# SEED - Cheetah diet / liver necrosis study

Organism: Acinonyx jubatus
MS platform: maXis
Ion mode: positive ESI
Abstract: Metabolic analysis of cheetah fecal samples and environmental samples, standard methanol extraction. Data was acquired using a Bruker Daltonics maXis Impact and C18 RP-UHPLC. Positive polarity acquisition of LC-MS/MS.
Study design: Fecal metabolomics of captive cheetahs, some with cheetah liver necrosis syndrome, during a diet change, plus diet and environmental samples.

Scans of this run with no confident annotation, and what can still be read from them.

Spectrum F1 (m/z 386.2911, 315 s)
strong (>30%): 95.085 [C7H11+] 109.100 183.175 [C12H23O+] 386.291 [C21H40NO5+ (precursor)]
medium (5-30%): 81.067 83.048 [C5H7O+] 83.085 [C6H11+] 85.026 96.087 97.099 99.080 [C6H11O+] 110.104 123.115 144.102 [C7H14NO2+] 145.047 165.163 [C12H21+] 184.175 327.216 [C18H31O5+ (loss of C3H9N)]
weak (<5%): 67.056 147.116 [C11H15+] 162.110 166.167 189.162
Interpretation: Likely formula C21H39NO5 ([M+H]+, ion C21H40NO5+).

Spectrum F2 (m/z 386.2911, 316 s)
strong (>30%): 95.085 [C7H11+] 109.101 [C8H13+] 165.165 [C12H21+] 183.175 [C12H23O+] 386.291 [C21H40NO5+ (precursor)]
medium (5-30%): 81.069 [C6H9+] 83.084 85.028 [C4H5O2+] 96.089 97.100 [C7H13+] 110.104 123.116 [C9H15+] 144.102 [C7H14NO2+] 327.218 [C18H31O5+ (loss of C3H9N)]
weak (<5%): 65.037 67.053 79.053 82.072 84.082 85.064 86.031 93.068 98.102 124.120 145.048 162.114 163.145 166.169 184.178 185.131 189.164 309.209 328.220 353.243
Interpretation: Likely formula C21H39NO5 ([M+H]+, ion C21H40NO5+).

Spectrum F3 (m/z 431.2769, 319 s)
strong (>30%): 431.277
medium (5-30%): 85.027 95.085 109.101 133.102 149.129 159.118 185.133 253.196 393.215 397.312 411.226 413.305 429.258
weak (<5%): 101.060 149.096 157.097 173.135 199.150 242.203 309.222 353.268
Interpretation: The ion is C24H40NaO5+. This scan alone may not settle the call.

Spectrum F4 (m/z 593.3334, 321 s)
strong (>30%): 180.102 [C10H14NO2+] 303.171 [C17H23N2O3+]
medium (5-30%): 124.076 [C7H10NO+] 181.106 304.173 343.168 344.172 468.248 [C26H34N3O5+ (loss of C7H11NO)]
weak (<5%): 164.073 166.086 179.092 345.177 469.252
Interpretation: Tentatively Urobilinogen, CCC1=C(C)C(Cc2[nH]c(Cc3[nH]c(CC4NC(=O)C(C)=C4CC)c(C)c3CCC(=O)O)c(CCC(=O)O)c2C)NC1=O (C33H44N4O6, [M+H]+). Class: Tetrapyrroles and derivatives.
Chance of each structure for C33H44N4O6 [M+H]+: Urobilinogen, CCC1=C(C)C(Cc2[nH]c(Cc3[nH]c(CC4NC(=O)C(C)=C4CC)c(C)c3CCC(=O)O)c(CCC(=O)O)c2C)NC1=O, p=0.65 | CCC1=C(C)C(Cc2[nH]c(Cc3[nH]c(CC4NC(=O)C(CC)=C4C)c(C)c3CCC(=O)O)c(CCC(=O)O)c2C)NC1=O, p=0.06 | not listed, p=0.29

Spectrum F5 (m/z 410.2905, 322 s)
strong (>30%): 189.165 [C14H21+] 410.291 [C23H40NO5+ (precursor)]
medium (5-30%): 81.069 [C6H9+] 91.054 [C7H7+] 93.067 95.084 105.069 107.085 [C8H11+] 109.101 [C8H13+] 119.085 [C9H11+] 121.100 [C9H13+] 123.117 [C9H15+] 133.101 [C10H13+] 144.102 [C7H14NO2+] 145.104 147.117 [C11H15+] 148.122 161.134 163.149 207.175 [C14H23O+] 355.267
weak (<5%): 79.054 [C6H7+] 85.025 110.105 164.153 165.095 190.173 191.183 193.122 [C12H17O2+] 227.091 [C11H15O5+ (loss of C12H25N)] 231.179 249.185 [C16H25O2+ (loss of C7H15NO3)] 255.215 259.171 337.250 351.216 [C20H31O5+ (loss of C3H9N)]
Interpretation: Likely formula C23H39NO5 ([M+H]+, ion C23H40NO5+).

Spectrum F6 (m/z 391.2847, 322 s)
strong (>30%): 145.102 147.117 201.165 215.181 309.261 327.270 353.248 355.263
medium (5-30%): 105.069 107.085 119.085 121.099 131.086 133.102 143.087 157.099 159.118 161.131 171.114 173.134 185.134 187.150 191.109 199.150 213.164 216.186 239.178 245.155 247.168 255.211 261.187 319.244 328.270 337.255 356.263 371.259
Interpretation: Likely formula C24H38O4 ([M+H]+, ion C24H39O4+).

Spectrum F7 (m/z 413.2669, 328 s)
strong (>30%): 411.252 413.266 [C24H38NaO4+ (precursor)]
medium (5-30%): 93.070 [C7H9+] 109.101 [C8H13+] 121.101 [C9H13+] 133.102 [C10H13+] 135.116 147.117 [C11H15+] 161.134 189.164 [C14H21+] 357.281 410.293
weak (<5%): 79.056 81.070 [C6H9+] 95.085 [C7H11+] 97.065 [C6H9O+] 105.071 107.085 [C8H11+] 123.117 [C9H15+] 144.101 149.133 [C11H17+] 161.097 163.147 [C12H19+] 173.134 175.147 [C13H19+] 187.152 190.172 [C14H22+•] 191.179 [C14H23+] 203.186 211.153 215.179 [C16H23+ (loss of C8H15NaO4)] 235.170 [C15H23O2+ (loss of C9H15NaO2)] 261.190 275.201 [C18H27O2+ (loss of C6H11NaO2)] 301.221 358.287
Interpretation: Likely formula C24H38O4 ([M+Na]+, ion C24H38NaO4+).

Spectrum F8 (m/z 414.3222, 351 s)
strong (>30%): 95.085 414.321 [C23H44NO5+ (precursor)]
medium (5-30%): 81.070 [C6H9+] 97.099 109.101 [C8H13+] 111.115 123.116 [C9H15+] 137.133 [C10H17+] 144.103 145.050 [C6H9O4+] 193.196 211.205 [C14H27O+]
weak (<5%): 60.081 [C3H10N+] 83.084 85.027 96.089 110.099 112.121 119.085 [C9H11+] 121.100 124.120 135.118 138.135 145.103 151.147 159.116 [C12H15+] 161.131 171.118 173.132 [C13H17+] 185.136 194.199 212.210 213.167 255.219 355.247 [C20H35O5+ (loss of C3H9N)] 356.263
Interpretation: Best ion formula, uncertain: C23H44NO5+. This scan alone may not settle the call.

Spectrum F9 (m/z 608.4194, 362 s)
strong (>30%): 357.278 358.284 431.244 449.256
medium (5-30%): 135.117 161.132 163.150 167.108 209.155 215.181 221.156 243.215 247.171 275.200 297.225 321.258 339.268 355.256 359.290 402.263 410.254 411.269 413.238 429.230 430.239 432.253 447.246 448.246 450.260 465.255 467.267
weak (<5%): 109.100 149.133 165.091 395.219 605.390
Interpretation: By mass alone: 161.132 C12H17+, 135.117 C10H15+. No formula scored well. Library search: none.

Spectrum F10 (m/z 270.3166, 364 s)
strong (>30%): 158.191 [C10H24N+ (loss of C8H16)] 270.316 [C18H40N+ (precursor)]
weak (<5%): 156.174 [C10H22N+ (loss of C8H18)] 159.195
Interpretation: Likely Dimethyldioctylammonium, CCCCCCCC[N+](C)(C)CCCCCCCC (C18H40N, [M]+). Class: Organonitrogen compounds.
Chance of each structure for C18H40N [M]+: Dimethyldioctylammonium, CCCCCCCC[N+](C)(C)CCCCCCCC, p=0.83 | not listed, p=0.17

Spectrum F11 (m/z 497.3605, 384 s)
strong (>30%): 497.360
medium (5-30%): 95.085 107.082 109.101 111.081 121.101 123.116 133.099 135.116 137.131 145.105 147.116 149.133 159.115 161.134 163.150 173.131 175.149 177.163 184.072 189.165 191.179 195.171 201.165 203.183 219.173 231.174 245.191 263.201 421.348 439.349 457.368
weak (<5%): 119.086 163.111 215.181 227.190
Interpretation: By mass alone: 149.133 C11H17+, 135.116 C10H15+, 123.116 C9H15+, 121.101 C9H13+, 119.086 C9H11+, 111.081 C7H11O+, 109.101 C8H13+, 107.082 C3H11N2O2+, 95.085 C7H11+. Formula candidates: C30H50NaO4+ (80% of fragment height). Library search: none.

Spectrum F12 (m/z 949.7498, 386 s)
strong (>30%): 439.360 457.368 [C30H49O3+]
medium (5-30%): 95.084 111.080 [C7H11O+] 175.149 [C13H19+] 191.180 [C14H23+] 193.159 [C13H21O+] 201.163 [C15H21+] 203.181 205.157 207.174 [C14H23O+] 217.194 [C16H25+] 219.177 221.190 [C15H25O+] 233.192 263.201 [C17H27O2+] 381.313 [C27H41O+] 399.327 [C27H43O2+] 409.349 [C29H45O+] 421.348 [C30H45O+] 422.351 440.362 458.370 459.377
weak (<5%): 121.101 139.111 159.119 189.165 195.174 237.193 245.195 273.220 291.238 403.335 [C30H43+] 410.353 427.353
Interpretation: Best ion formula, uncertain: C60H101O8+.

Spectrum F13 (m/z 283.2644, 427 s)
strong (>30%): 81.068 83.085 [C6H11+] 93.069 95.085 [C7H11+ (loss of C11H24O2)] 97.064 [C6H9O+ (loss of C12H26O)] 97.101 [C7H13+ (loss of C11H22O2)] 107.085 [C8H11+ (loss of C10H24O2)] 109.102 [C8H13+ (loss of C10H22O2)] 111.079 121.101 [C9H13+ (loss of C9H22O2)] 135.117 [C10H15+ (loss of C8H20O2)] 139.111 [C9H15O+ (loss of C9H20O)] 149.133 [C11H17+ (loss of C7H18O2)]
medium (5-30%): 67.052 69.069 [C5H9+] 71.084 79.053 83.048 85.063 85.100 [C6H13+ (loss of C12H22O2)] 91.056 105.069 108.087 111.118 [C8H15+ (loss of C10H20O2)] 112.083 122.104 123.115 125.098 136.118 150.135 163.149 165.163 [C12H21+ (loss of C6H14O2)] 167.144 177.164 191.182 247.243 [C18H31+ (loss of 2 H2O)]
Interpretation: Likely formula C18H34O2 ([M+H]+, ion C18H35O2+). Class: Fatty Acyls.

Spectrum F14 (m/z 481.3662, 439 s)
strong (>30%): 135.117 [C10H15+] 161.133 [C12H17+] 163.149 175.149 [C13H19+] 189.164 [C14H21+] 203.180 [C15H23+] 215.179 [C16H23+] 229.194 423.362 481.365 [C30H50NaO3+ (precursor)]
medium (5-30%): 95.084 105.070 [C8H9+] 107.084 109.101 [C8H13+] 111.081 [C7H11O+] 119.084 123.117 [C9H15+] 133.101 [C10H13+] 147.116 149.132 [C11H17+] 165.091 [C10H13O2+] 165.129 173.134 177.163 [C13H21+] 191.181 193.159 [C13H21O+] 201.167 207.176 217.196 [C16H25+] 219.175 [C15H23O+] 221.190 [C15H25O+] 233.190 [C16H25O+] 247.204 424.363 441.374 [C30H49O2+ (loss of HNaO)] 442.378
Interpretation: Likely formula C30H50O3 ([M+Na]+, ion C30H50NaO3+).

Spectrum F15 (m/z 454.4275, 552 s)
strong (>30%): 138.128 [C9H16N+] 166.123 [C10H16NO+] 184.134 [C10H18NO2+] 270.317 [C18H40N+ (loss of C10H16O3)] 408.420 [C27H54NO+ (loss of CH2O2)]
medium (5-30%): 85.100 121.101 [C9H13+] 167.126 268.303 271.320 409.423 436.418 437.423
weak (<5%): 71.083 93.071 139.117 139.131 185.136 269.307 270.278 454.422 [C28H56NO3+ (precursor)]
Interpretation: [M+H]+ of C28H55NO3; a weak lead is 10-(octadecylamino)-10-oxodecanoic acid, CCCCCCCCCCCCCCCCCCNC(=O)CCCCCCCCC(=O)O or something close to it. Class: Fatty Acyls.
Chance of each structure for C28H55NO3 [M+H]+: 10-(octadecylamino)-10-oxodecanoic acid, CCCCCCCCCCCCCCCCCCNC(=O)CCCCCCCCC(=O)O, p=0.69 | not listed, p=0.31

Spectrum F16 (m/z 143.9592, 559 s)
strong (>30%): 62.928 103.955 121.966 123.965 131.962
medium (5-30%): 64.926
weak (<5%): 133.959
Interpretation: Reads as inorganic or metal-containing ion.
